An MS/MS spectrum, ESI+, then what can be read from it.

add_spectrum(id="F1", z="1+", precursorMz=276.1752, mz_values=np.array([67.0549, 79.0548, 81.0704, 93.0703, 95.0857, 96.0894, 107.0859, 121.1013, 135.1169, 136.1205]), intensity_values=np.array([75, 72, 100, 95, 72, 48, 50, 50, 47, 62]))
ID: Ion formula C20H22N+; adduct and structure open. A better scan would help confirm this. RT = 514 s.
Assigned peaks: 135.1169: C10H15+ (C10H7N lost); 121.1013: C9H13+ (C11H9N lost); 107.0859: C8H11+ (C12H11N lost); 95.0857: C7H11+ (C13H11N lost); 93.0703: C7H9+ (C13H13N lost); 81.0704: C6H9+ (C14H13N lost); 79.0548: C6H7+ (C14H15N lost); 67.0549: C5H7+

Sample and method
Source given for the study: chemicals
Acquired on: Q Exactive Plus
Study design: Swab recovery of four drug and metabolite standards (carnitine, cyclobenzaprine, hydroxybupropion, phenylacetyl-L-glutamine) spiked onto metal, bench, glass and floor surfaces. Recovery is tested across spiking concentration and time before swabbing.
This injection: setting: Metal surface; dose: 10 uM; time: 45 min; material: phenylacetyl L-glutamine
Title: Swabbing Project Massive Documents data
Keywords: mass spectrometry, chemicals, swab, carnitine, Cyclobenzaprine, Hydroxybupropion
